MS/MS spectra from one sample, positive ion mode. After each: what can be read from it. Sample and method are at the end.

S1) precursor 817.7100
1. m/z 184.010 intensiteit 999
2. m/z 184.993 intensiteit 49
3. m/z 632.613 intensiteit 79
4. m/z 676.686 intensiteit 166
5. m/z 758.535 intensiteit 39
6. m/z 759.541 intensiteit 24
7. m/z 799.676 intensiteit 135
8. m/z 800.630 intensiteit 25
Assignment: Tentative composition C47H98N2O6P+. This scan alone may not settle the call. tR 63.0 min.

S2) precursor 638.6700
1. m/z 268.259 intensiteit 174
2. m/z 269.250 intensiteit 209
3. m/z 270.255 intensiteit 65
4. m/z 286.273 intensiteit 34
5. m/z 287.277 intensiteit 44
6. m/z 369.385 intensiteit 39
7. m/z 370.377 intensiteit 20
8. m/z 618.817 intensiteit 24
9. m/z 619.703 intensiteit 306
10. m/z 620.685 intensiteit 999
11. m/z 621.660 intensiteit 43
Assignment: Reads as inorganic or metal-containing ion. This scan alone may not settle the call. tR 63.0 min.

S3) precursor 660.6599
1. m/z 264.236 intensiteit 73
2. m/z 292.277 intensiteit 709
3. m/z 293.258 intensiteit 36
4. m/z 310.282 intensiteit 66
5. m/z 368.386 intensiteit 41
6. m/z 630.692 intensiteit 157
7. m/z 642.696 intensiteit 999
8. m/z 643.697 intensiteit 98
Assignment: Reads as inorganic or metal-containing ion. tR 63.1 min.

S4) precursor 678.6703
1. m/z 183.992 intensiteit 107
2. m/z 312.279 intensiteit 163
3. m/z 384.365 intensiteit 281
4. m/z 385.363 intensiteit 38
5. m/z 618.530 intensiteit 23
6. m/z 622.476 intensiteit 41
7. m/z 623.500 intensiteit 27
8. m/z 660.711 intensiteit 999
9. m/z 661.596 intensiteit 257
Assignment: Tentative composition C44H88NO3+. This scan alone may not settle the call. tR 63.1 min.

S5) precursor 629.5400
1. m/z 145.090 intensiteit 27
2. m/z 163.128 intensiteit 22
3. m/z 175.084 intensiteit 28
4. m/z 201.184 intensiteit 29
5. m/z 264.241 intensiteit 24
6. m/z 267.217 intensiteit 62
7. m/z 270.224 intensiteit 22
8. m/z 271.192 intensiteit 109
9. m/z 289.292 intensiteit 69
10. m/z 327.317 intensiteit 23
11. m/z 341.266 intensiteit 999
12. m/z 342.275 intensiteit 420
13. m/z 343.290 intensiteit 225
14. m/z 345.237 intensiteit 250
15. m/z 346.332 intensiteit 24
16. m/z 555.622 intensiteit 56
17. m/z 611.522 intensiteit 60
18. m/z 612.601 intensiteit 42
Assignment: Candidate ion formulas, none certain: C36H73N2O6+ (score 0.26, explains 53%). tR 63.1 min.

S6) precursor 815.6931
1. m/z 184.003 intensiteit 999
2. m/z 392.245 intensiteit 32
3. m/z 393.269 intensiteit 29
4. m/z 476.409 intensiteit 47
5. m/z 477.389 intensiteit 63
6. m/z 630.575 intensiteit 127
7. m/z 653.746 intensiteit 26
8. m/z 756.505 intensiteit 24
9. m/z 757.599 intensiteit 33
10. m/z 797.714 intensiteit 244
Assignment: Tentative composition C47H96N2O6P+. This scan alone may not settle the call. tR 63.2 min.

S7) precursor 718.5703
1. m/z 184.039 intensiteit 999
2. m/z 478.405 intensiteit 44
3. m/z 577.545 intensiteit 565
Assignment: Tentative composition C40H81NO7P+. This scan alone may not settle the call. tR 63.2 min.

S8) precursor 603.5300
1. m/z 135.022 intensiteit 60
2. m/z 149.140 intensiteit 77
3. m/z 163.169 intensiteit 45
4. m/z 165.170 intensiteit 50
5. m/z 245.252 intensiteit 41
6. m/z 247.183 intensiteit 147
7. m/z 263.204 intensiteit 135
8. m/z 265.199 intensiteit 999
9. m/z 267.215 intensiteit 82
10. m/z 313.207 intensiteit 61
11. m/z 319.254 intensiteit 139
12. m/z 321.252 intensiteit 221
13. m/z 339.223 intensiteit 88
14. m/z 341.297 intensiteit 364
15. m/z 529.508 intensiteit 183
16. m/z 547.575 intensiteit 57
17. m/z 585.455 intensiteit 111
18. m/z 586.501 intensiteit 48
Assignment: Tentative composition C39H71O4+. tR 63.4 min.

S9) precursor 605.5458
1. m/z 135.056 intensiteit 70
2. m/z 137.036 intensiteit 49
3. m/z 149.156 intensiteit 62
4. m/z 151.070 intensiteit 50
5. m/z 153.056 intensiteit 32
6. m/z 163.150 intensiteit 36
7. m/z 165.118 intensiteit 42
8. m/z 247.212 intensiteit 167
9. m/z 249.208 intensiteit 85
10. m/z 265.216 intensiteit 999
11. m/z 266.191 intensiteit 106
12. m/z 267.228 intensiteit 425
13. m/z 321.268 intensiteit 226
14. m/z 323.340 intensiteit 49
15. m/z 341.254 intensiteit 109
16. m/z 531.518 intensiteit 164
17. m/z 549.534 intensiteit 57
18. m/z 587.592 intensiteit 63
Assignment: Tentative composition C39H73O4+. This scan alone may not settle the call. tR 63.4 min.

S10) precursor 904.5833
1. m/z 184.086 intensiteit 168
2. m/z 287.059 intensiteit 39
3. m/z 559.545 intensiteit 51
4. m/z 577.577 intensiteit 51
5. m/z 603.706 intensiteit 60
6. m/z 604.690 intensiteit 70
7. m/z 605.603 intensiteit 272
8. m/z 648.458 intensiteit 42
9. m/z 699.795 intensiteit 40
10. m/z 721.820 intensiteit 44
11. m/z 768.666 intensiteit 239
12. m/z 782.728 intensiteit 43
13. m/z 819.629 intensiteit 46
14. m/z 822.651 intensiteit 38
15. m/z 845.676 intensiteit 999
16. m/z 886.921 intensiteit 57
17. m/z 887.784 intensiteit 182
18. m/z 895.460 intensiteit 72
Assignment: Tentative composition C47H87NO13P+. Much of the strong signal is not assigned to this ion. tR 63.5 min.

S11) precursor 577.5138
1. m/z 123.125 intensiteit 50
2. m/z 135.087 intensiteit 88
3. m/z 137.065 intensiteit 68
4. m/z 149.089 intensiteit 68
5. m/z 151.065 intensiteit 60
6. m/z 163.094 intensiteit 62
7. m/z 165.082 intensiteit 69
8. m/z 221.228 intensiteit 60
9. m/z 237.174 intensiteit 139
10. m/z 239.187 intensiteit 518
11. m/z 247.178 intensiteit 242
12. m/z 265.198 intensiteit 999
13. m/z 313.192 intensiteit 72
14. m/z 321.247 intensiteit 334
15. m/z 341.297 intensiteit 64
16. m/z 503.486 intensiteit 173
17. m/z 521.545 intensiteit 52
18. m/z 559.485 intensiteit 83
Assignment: Tentative composition C37H69O4+. This scan alone may not settle the call. tR 63.6 min.

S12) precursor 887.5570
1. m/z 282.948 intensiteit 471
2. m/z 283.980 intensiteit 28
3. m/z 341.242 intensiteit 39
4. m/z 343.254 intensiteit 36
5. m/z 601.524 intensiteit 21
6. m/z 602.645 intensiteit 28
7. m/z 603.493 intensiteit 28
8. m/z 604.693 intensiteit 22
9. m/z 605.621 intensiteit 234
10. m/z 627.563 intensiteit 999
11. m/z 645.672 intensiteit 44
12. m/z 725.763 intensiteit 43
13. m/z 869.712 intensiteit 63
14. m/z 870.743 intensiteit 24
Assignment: Likely formula C45H85O13P ([M+Na]+, ion C45H85NaO13P+). This scan alone may not settle the call. tR 63.8 min.
Peaks: 605.621 C41H81O2+

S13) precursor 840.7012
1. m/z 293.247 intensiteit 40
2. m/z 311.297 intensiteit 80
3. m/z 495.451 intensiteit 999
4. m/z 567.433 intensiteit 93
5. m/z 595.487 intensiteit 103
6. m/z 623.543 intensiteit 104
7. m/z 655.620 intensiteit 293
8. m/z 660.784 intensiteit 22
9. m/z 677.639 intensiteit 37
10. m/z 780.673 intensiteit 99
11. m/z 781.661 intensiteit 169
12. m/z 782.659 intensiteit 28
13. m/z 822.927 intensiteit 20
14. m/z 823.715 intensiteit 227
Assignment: Tentative composition C53H94NO6+. tR 63.8 min.
Peaks: 495.451 C35H59O+; 595.487 C36H67O6+; 655.620 C41H83O5+; 781.661 C51H89O5+ (loss of C2H5NO)

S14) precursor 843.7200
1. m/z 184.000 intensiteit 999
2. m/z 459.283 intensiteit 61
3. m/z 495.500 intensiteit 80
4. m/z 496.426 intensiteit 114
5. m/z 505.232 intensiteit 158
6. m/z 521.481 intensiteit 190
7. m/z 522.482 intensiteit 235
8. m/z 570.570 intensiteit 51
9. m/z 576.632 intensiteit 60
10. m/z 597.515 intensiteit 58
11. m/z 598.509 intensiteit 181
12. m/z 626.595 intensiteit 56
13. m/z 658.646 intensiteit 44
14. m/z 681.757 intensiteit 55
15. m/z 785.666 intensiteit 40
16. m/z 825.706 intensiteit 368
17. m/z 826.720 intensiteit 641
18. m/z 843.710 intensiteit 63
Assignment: Tentative composition C53H96NO6+. What was isolated is the M+1 isotope of that ion. tR 64.1 min.

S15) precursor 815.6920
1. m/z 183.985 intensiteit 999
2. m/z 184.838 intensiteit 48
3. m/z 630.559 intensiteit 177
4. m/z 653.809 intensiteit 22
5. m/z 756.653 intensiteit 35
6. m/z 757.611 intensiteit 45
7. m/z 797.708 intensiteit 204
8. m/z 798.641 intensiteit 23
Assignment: Tentative composition C47H96N2O6P+. This scan alone may not settle the call. Much of the strong signal is not assigned to this ion. tR 64.2 min.

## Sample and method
Organism or sample type: Homo sapiens
Instrument: LTQ Orbitrap Velos
Preparation in this study: Lipids extracted from infected cells; LC-MS on LTQ Orbitrap Velos in positive ionization mode.
Method: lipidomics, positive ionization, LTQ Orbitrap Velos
Dose: MOI 5
Material: cells
Strain: 2B4
Time: 48 h post-infection
Treatment: icSARS-CoV delta ORF6 mutant infection
Title: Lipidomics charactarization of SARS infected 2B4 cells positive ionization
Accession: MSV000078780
